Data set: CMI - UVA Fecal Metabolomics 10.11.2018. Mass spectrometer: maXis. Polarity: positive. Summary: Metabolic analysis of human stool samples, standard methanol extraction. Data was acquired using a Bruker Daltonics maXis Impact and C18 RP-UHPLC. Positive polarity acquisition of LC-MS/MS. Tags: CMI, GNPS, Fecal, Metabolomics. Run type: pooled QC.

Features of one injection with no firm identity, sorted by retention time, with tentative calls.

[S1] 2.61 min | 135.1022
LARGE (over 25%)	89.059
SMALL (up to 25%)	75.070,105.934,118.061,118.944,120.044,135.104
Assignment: Losses from the precursor: C2H6O to 89.059. Likely formula C6H14O3 ([M+H]+, ion C6H15O3+).
Candidates for C6H14O3 [M+H]+, with the chance of each: 2-(2-Ethoxyethoxy)ethanol, CCOCCOCCO (39%); something else (61%)

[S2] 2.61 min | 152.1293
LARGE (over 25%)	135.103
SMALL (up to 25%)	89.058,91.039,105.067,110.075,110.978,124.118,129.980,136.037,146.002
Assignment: Losses from the precursor: NH3 to 135.103.

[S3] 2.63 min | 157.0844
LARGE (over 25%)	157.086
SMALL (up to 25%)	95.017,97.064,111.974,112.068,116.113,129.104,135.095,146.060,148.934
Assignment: Losses from the precursor: C2H4O2 to 97.064.

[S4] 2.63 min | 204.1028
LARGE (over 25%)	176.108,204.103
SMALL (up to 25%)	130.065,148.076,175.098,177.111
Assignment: Losses from the precursor: CO to 176.108. Likely formula C12H13NO2 ([M+H]+, ion C12H14NO2+). This scan alone may not settle the call.

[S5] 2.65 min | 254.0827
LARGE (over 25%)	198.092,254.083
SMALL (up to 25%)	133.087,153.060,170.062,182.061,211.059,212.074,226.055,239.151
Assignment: Fragment formulas: 198.092 C13H12NO+, 182.061 C12H8NO+, 170.062 C11H8NO+. Tentative composition C15H12NO3+.

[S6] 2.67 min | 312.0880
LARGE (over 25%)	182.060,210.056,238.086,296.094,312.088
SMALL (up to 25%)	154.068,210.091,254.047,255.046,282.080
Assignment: Losses from the precursor: C2H2O3 to 238.086. Tentative composition C17H14NO5+. This scan alone may not settle the call.

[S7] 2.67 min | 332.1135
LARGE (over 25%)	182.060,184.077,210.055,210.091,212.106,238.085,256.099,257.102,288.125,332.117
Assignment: Ranked ion formulas (unconfirmed): C17H18NO6+ (79% of fragment height). Top candidate: [M+H]+ of C17H17NO6. Assuming C17H18NO6+: peaks explained: 288.125 C16H18NO4+, 256.099 C15H14NO3+, 212.106 C14H14NO+.

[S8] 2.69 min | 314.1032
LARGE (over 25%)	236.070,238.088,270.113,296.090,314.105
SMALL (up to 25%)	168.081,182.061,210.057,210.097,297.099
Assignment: Losses from the precursor: CO2 to 270.113, C5H8O4 to 182.061. Peaks explained: 270.113 C16H16NO3+, 238.088 C15H12NO2+, 236.070 C15H10NO2+, 182.061 C12H8NO+, 168.081 C12H10N+. Likely formula C17H15NO5 ([M+H]+, ion C17H16NO5+).

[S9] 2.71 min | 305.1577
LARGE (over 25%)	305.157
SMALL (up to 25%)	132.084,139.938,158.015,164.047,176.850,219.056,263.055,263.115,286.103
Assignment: Tentative composition C12H26NaO7+. This ion alone may not settle the call.

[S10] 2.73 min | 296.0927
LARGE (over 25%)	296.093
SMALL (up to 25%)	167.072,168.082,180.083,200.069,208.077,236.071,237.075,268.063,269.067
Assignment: Losses from the precursor: C2H4O2 to 236.071. Assigned ions: 236.071 C15H10NO2+, 208.077 C14H10NO+, 168.082 C12H10N+. Tentative composition C17H14NO4+.

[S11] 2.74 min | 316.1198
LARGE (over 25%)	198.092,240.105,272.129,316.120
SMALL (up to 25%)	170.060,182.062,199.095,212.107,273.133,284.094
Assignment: Losses from the precursor: CH4O to 284.094, CO2 to 272.129, C6H10O4 to 170.060. Likely formula C17H17NO5 ([M+H]+, ion C17H18NO5+). This scan alone may not settle the call.

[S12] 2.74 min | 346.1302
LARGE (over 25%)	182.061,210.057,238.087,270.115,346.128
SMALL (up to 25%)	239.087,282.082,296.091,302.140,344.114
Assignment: Losses from the precursor: CO2 to 302.140. Assigned ions: 302.140 C17H20NO4+, 296.091 C17H14NO4+, 270.115 C16H16NO3+, 238.087 C15H12NO2+, 210.057 C13H8NO2+, 182.061 C12H8NO+. Likely formula C18H19NO6 ([M+H]+, ion C18H20NO6+).

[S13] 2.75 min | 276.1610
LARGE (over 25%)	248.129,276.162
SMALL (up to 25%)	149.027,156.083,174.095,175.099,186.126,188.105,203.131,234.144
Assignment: Losses from the precursor: C2H4 to 248.129. Ranked ion formulas (unconfirmed): C16H22NO3+ (49% of fragment height). Top candidate: [M+H]+ of C16H21NO3.

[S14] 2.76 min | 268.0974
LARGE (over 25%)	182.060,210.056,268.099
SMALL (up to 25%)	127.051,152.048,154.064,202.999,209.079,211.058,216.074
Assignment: Fragment formulas: 210.056 C13H8NO2+, 182.060 C12H8NO+. Likely formula C16H13NO3 ([M+H]+, ion C16H14NO3+).

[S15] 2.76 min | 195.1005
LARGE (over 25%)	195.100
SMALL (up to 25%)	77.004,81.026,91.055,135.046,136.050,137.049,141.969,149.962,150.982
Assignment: Tentative composition C9H16NaO3+. This scan alone may not settle the call.

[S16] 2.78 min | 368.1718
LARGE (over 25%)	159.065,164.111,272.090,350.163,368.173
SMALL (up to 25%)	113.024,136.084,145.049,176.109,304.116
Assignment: Losses from the precursor: H2O to 350.163.

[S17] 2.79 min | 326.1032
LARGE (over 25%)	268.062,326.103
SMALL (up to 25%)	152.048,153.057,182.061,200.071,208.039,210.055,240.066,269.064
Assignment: Main product ions: 268.062 C15H10NO4+, 210.055 C13H8NO2+, 200.071 C12H10NO2+, 182.061 C12H8NO+. Tentative composition C18H16NO5+.

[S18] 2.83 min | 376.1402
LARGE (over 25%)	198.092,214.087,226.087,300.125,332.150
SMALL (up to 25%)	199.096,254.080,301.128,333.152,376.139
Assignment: Losses from the precursor: CO2 to 332.150, C6H10O5 to 214.087. Peaks explained: 332.150 C18H22NO5+, 300.125 C17H18NO4+, 254.080 C15H12NO3+, 226.087 C14H12NO2+, 214.087 C13H12NO2+, 198.092 C13H12NO+. Likely formula C19H21NO7 ([M+H]+, ion C19H22NO7+).

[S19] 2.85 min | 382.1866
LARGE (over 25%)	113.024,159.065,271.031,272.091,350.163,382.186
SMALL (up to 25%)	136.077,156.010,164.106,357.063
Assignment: Ranked ion formulas (unconfirmed): C19H28NO7+ (60% of fragment height).

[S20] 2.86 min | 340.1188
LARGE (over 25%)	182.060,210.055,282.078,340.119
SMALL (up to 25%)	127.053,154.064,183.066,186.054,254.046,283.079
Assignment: Assigned ions: 282.078 C16H12NO4+, 182.060 C12H8NO+. Tentative composition C19H18NO5+.

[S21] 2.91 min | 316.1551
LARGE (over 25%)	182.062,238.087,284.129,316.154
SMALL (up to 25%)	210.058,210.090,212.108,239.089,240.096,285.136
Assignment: Losses from the precursor: CH4O to 284.129. Fragment formulas: 284.129 C17H18NO3+, 238.087 C15H12NO2+, 212.108 C14H14NO+, 210.090 C14H12NO+, 182.062 C12H8NO+. Likely formula C18H21NO4 ([M+H]+, ion C18H22NO4+).

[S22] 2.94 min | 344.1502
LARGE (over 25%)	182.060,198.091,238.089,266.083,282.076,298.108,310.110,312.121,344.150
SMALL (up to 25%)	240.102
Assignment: Losses from the precursor: C2H6O to 298.108, C6H10O4 to 198.091. Fragments: 310.110 C18H16NO4+, 298.108 C17H16NO4+, 198.091 C13H12NO+, 182.060 C12H8NO+. Likely formula C19H21NO5 ([M+H]+, ion C19H22NO5+).

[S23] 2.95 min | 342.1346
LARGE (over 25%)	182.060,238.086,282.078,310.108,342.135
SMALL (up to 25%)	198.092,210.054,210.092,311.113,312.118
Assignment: Losses from the precursor: CH4O to 310.108, C5H8O4 to 210.092. Fragments: 310.108 C18H16NO4+, 282.078 C16H12NO4+, 238.086 C15H12NO2+. Likely formula C19H19NO5 ([M+H]+, ion C19H20NO5+).

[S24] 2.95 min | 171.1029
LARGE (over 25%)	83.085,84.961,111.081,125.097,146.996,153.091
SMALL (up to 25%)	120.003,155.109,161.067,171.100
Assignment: Losses from the precursor: H2O to 153.091, CH2O2 to 125.097, C2H4O2 to 111.081. Assigned ions: 153.091 C9H13O2+, 125.097 C8H13O+, 111.081 C7H11O+, 83.085 C6H11+. Likely formula C9H14O3 ([M+H]+, ion C9H15O3+).
Candidates for C9H14O3 [M+H]+, with the chance of each: 3-Hexenyl pyruvate, CCC=CCCOC(=O)C(C)=O (11%); something else (89%)

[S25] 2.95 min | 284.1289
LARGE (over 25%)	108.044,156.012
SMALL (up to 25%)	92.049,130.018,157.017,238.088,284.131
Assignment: Fragment formulas: 108.044 C6H6NO+, 92.049 C6H6N+. Likely formula C17H17NO3 ([M+H]+, ion C17H18NO3+). Much of the strong signal is not assigned to this ion.

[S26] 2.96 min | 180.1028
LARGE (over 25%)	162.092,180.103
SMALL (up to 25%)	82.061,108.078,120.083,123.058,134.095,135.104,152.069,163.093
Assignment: Losses from the precursor: H2O to 162.092. Likely formula C10H13NO2 ([M+H]+, ion C10H14NO2+). This scan alone may not settle the call.

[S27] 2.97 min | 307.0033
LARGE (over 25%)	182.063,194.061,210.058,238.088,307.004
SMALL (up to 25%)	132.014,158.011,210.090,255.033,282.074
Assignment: Ion formula C10H9ClN4NaO2S+; adduct and structure open. This ion alone may not settle the call. Much of the strong signal is not assigned to this ion.

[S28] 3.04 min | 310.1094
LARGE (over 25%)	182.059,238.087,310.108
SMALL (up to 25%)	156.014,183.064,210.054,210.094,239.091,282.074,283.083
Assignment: Not annotated.

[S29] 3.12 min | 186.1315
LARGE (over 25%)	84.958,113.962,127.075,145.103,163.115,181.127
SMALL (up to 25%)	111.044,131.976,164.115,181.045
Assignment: Not annotated.

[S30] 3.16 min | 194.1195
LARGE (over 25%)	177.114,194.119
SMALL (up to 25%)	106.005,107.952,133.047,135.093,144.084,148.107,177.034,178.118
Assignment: Tentative composition C11H16NO2+. This scan alone may not settle the call. Much of the strong signal is not assigned to this ion.
